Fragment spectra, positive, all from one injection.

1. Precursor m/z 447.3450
s > 40 %: m/z 253.1950 269.1894 271.2051 [C19H27O+ (loss of C9H20O3)] 273.2207 [C19H29O+ (loss of C9H18O3)]
m 10–40 %: m/z 109.0647 [C7H9O+] 161.1324 [C12H17+] 255.2103 [C19H27+ (loss of C9H20O4)] 287.2013 [C19H27O2+ (loss of C9H20O2)] 429.2966
w ≤ 10 %: m/z 129.0544 [C6H9O3+]
Ion formula C28H47O4+; adduct and structure open. This scan alone may not settle the call. Estimated probability 0.93. RT = 6.5 min

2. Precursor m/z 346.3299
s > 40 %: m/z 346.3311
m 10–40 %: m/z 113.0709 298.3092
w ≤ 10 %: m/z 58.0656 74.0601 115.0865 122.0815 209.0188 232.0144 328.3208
Ion formula C20H44NO3+; adduct and structure open. RT = 6.5 min

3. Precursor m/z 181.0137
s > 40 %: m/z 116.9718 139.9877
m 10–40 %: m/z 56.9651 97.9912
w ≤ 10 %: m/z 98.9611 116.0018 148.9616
Reads as inorganic or metal-containing ion. Estimated probability 0.80. RT = 6.6 min

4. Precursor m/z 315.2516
s > 40 %: m/z 57.0702 [C4H9+] 67.0544 [C5H7+] 81.0698 [C6H9+] 85.1011 [C6H13+] 95.0855 [C7H11+] 109.1011 [C8H13+] 113.0960 [C7H13O+] 127.1116 [C8H15O+ (loss of C10H20O3)] 135.1166 [C10H15+ (loss of C8H20O4)] 279.2312 [C18H31O2+ (loss of 2 H2O)]
Tentatively the lipid FA 18:1;O2 (C18H34O4, [M+H]+). Estimated probability 0.67. RT = 6.6 min

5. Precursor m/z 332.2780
s > 40 %: m/z 57.0702 [C4H9+] 67.0544 [C5H7+] 81.0699 [C6H9+] 85.1011 [C6H13+] 95.0854 [C7H11+] 109.1012 [C8H13+] 113.0962 [C7H13O+] 127.1117 [C8H15O+] 133.1012 [C10H13+ (loss of C8H25NO4)] 135.1168 [C10H15+ (loss of C8H23NO4)]
Ion C18H38NO4+, likely [M+NH4]+ of C18H34O4; structure open. Estimated probability 0.76. RT = 6.6 min

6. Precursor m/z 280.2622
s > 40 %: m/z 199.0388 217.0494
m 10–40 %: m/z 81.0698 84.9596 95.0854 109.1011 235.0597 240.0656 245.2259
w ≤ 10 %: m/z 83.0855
Ion formula probably C18H34NO+. Another ion of the same compound would help confirm this. Much of the strong signal is not assigned to this ion. RT = 6.6 min

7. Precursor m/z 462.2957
s > 40 %: m/z 182.0576 [C5H13NO4P+]
m 10–40 %: m/z 164.0469 [C5H11NO3P+] 337.2734 [C21H37O3+ (loss of C2H8NO3P)]
w ≤ 10 %: m/z 126.0314 [C2H9NO3P+] 165.0316 [C5H10O4P+]
Tentatively the lipid LPE O-18:3 (C23H44NO6P, [M+H]+). This scan alone may not settle the call. Estimated probability 0.64. RT = 6.6 min

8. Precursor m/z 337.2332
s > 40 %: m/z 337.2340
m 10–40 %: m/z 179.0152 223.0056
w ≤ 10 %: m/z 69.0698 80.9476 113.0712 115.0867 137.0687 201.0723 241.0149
Ion formula probably C18H34NaO4+. Another ion of the same compound would help confirm this. RT = 6.7 min

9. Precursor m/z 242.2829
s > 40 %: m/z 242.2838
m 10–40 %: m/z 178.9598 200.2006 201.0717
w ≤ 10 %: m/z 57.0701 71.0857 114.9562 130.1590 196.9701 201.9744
Ion formula probably C16H36N+. This scan alone may not settle the call. RT = 6.7 min

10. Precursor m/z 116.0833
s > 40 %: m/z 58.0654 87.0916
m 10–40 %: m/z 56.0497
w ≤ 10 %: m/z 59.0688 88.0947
By mass alone: 58.0654 C3H8N+, 56.0497 C3H6N+. RT = 6.7 min

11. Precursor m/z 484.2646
s > 40 %: m/z 88.0392 [C3H6NO2+] 299.2576 [C18H35O3+ (loss of C3H8NO6P)]
m 10–40 %: m/z 106.0498 [C3H8NO3+] 155.0101 [C3H8O5P+]
w ≤ 10 %: m/z 57.0702 [C4H9+] 71.0857 [C5H11+] 95.0855 [C7H11+] 173.0209 [C3H10O6P+] 225.2205 [C15H29O+] 312.2523 [C18H34NO3+ (loss of C3H9O6P)]
Tentatively the lipid LPS 15:0 (C21H42NO9P, [M+H]+). Estimated probability 0.59. RT = 6.7 min

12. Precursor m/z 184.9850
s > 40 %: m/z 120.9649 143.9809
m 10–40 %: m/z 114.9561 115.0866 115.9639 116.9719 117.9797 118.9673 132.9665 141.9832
Reads as inorganic or metal-containing ion. Estimated probability 0.80. RT = 6.7 min

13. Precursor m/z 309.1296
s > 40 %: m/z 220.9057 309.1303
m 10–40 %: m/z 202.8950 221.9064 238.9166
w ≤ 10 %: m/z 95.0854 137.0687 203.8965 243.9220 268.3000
Ion formula probably C12H17N6O4+. This spectrum alone may not be enough to confirm it. Much of the strong signal is not assigned to this ion. RT = 6.8 min

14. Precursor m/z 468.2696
s > 40 %: m/z 250.2524 [C17H32N+] 296.2580 [C18H34NO2+ (loss of C3H9O6P)]
m 10–40 %: m/z 88.0393 [C3H6NO2+] 104.1072 [C5H14NO+] 155.0103 [C3H8O5P+] 167.9798
w ≤ 10 %: m/z 71.0857 [C5H11+] 83.0856 [C6H11+] 97.1011 [C7H13+] 98.9842 [H4O4P+]
Tentatively the lipid LPS O-15:1 (C21H42NO8P, [M+H]+). Estimated probability 0.90. RT = 6.8 min

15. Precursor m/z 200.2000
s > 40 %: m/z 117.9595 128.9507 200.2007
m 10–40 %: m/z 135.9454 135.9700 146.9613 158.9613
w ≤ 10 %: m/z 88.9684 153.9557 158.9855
Ion formula C12H26NO+; adduct and structure open. Much of the strong signal is not assigned to this ion. RT = 6.8 min

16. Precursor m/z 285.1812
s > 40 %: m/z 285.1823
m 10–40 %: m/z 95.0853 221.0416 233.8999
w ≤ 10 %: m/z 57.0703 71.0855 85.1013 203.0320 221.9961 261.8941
Ion formula C17H26NaO2+; adduct and structure open. Another ion of the same compound would help confirm this. RT = 6.8 min

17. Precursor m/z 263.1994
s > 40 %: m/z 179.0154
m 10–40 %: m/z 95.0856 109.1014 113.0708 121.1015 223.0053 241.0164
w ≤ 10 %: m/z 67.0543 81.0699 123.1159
Ion formula C17H27O2+; adduct and structure open. Much of the strong signal is not assigned to this ion. RT = 6.8 min

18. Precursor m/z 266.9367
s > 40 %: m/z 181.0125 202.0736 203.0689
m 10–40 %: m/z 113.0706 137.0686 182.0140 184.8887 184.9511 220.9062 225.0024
Reads as inorganic or metal-containing ion. This scan alone may not settle the call. Estimated probability 0.78. RT = 6.8 min

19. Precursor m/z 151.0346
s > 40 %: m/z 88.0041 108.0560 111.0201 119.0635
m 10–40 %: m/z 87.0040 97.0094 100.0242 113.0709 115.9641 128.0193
Unassigned. RT = 6.8 min

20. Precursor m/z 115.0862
s > 40 %: m/z 115.0865 [C5H11N2O+ (precursor)]
m 10–40 %: m/z 58.0654 [C3H8N+ (loss of C2H3NO)] 87.0917 [C4H11N2+ (loss of CO)]
w ≤ 10 %: m/z 56.0498 [C3H6N+ (loss of C2H5NO)]
Ion C5H11N2O+, likely [M+H]+ of C5H10N2O; structure open. Estimated probability 0.90. RT = 6.9 min.
Ranked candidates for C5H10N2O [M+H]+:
  1,3-Dimethyl-2-imidazolidinone, CN1CCN(C)C1=O 0.34
  1-methylpiperazin-2-one, CN1CCNCC1=O 0.07
  something else 0.59

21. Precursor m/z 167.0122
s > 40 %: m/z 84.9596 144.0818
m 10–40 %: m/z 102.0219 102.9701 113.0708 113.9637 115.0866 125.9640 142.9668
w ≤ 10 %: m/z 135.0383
Reads as inorganic or metal-containing ion. This scan alone may not settle the call. Estimated probability 0.78. RT = 6.9 min

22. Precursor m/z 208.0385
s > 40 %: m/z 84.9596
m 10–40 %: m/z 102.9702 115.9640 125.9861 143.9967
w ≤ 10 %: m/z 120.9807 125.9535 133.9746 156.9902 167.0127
Likely calcium adduct ion: CaC7H10N3O2+. Estimated probability 0.80. RT = 6.9 min

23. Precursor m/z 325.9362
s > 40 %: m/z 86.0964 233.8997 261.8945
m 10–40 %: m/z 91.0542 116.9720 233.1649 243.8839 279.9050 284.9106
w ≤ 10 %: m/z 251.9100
Reads as inorganic or metal-containing ion. Estimated probability 0.80. RT = 6.9 min

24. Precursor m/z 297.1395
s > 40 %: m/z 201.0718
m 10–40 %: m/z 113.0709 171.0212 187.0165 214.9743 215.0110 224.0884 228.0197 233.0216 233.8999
Reads as metal adduct ion. Estimated probability 0.58. RT = 6.9 min

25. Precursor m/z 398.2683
s > 40 %: m/z 334.2712 [C19H37NNaO2+ (loss of CH4OS)] 398.2695 [C20H41NNaO3S+ (precursor)]
m 10–40 %: m/z 115.9640 255.2101 357.1464
w ≤ 10 %: m/z 133.9745 137.0683
Ion C20H41NNaO3S+, likely [M+Na]+ of C20H41NO3S; structure open. Another ion of the same compound would help confirm this. Estimated probability 0.80. RT = 6.9 min

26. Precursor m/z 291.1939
s > 40 %: m/z 249.1847 [C16H25O2+ (loss of C2H2O)]
m 10–40 %: m/z 226.9897 291.1951 [C18H27O3+ (precursor)]
w ≤ 10 %: m/z 149.0125 177.0073 208.9797 227.9445 242.2475
Ion formula C18H27O3+; adduct and structure open. This scan alone may not settle the call. Estimated probability 0.95. RT = 6.9 min

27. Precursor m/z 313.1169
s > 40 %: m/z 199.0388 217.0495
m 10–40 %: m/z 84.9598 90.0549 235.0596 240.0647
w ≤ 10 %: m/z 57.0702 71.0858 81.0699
Tentative formulas, best first: C17H17N2O4+ 0.86. Top candidate: [M+H]+ of C17H16N2O4. If C17H17N2O4+: main product ions: 240.0647 C14H10NO3+, 217.0495 C12H9O4+, 199.0388 C12H7O3+, 90.0549 C3H8NO2+, 57.0702 C4H9+. RT = 6.9 min

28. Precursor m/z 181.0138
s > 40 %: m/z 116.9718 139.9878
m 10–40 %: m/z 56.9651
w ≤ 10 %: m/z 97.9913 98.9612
Reads as inorganic or metal-containing ion. Estimated probability 0.80. RT = 7.0 min

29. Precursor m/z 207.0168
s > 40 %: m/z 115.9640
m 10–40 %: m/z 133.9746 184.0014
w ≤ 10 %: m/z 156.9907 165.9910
Reads as inorganic or metal-containing ion. Estimated probability 0.80. RT = 7.0 min

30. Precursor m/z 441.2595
s > 40 %: m/z 155.0104 [C3H8O5P+]
m 10–40 %: m/z 98.9841 [H4O4P+] 173.0210 [C3H10O6P+] 383.1832 [C16H32O8P+ (loss of C4H10)]
w ≤ 10 %: m/z 57.0338 [C3H5O+] 57.0702 [C4H9+] 69.0701 [C5H9+] 83.0854 [C6H11+] 89.0598 [C4H9O2+] 97.1013 [C7H13+]
Tentatively the lipid LPG O-14:1 (C20H41O8P, [M+H]+). Estimated probability 0.63. RT = 7.0 min

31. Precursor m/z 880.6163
s > 40 %: m/z 89.0597 [C4H9O2+] 133.0859 [C6H13O3+]
m 10–40 %: m/z 71.0857 [C5H11+] 85.1011 [C6H13+] 87.0441 [C4H7O2+]
w ≤ 10 %: m/z 73.0649 [C4H9O+] 117.0910 [C6H13O2+] 177.1126 [C8H17O4+]
Ion C42H90NO17+, likely [M+NH4]+ of C42H86O17; structure open. Estimated probability 0.79. RT = 7.1 min.
Ranked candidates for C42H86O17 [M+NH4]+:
  CCCCCCCCCCOCCOCCOCCOCCOCCOCCOCCOCCOCCOCCOCCOCCOCCOCCOCCOCCO 0.47
  something else 0.53

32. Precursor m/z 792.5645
s > 40 %: m/z 89.0596 [C4H9O2+] 133.0859 [C6H13O3+]
m 10–40 %: m/z 57.0702 [C4H9+] 71.0856 [C5H11+] 85.1012 [C6H13+] 87.0441 [C4H7O2+]
w ≤ 10 %: m/z 73.0648 [C4H9O+] 117.0909 [C6H13O2+] 131.0701 177.1121 [C8H17O4+]
[M+NH4]+ of C38H78O15; probably CCCCCCCCCCOCCOCCOCCOCCOCCOCCOCCOCCOCCOCCOCCOCCOCCOCCO or a near isomer. Likely class: Organooxygen compounds. Estimated probability 0.71. RT = 7.1 min.
Ranked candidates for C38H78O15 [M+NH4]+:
  CCCCCCCCCCOCCOCCOCCOCCOCCOCCOCCOCCOCCOCCOCCOCCOCCOCCO 0.71
  something else 0.29

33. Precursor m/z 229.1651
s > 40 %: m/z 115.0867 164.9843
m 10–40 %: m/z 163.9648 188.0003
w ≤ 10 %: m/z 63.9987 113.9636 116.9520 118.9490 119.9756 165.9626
Ion formula C10H21N4O2+; adduct and structure open. RT = 7.2 min

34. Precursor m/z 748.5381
s > 40 %: m/z 89.0596 [C4H9O2+] 133.0858 [C6H13O3+]
m 10–40 %: m/z 57.0702 [C4H9+] 71.0856 [C5H11+] 85.1011 [C6H13+] 87.0441 [C4H7O2+]
w ≤ 10 %: m/z 73.0648 [C4H9O+] 117.0909 [C6H13O2+] 131.0702 177.1119 [C8H17O4+]
[M+NH4]+ of C36H74O14; a weak lead is CCCCCCCCCCOCCOCCOCCOCCOCCOCCOCCOCCOCCOCCOCCOCCOCCO or something close to it. Estimated probability 0.61. RT = 7.2 min.
Ranked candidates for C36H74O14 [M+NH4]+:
  CCCCCCCCCCOCCOCCOCCOCCOCCOCCOCCOCCOCCOCCOCCOCCOCCO 0.61
  something else 0.39

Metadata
Species: Ceratotherium simum
Instrument: Q Exactive
Sample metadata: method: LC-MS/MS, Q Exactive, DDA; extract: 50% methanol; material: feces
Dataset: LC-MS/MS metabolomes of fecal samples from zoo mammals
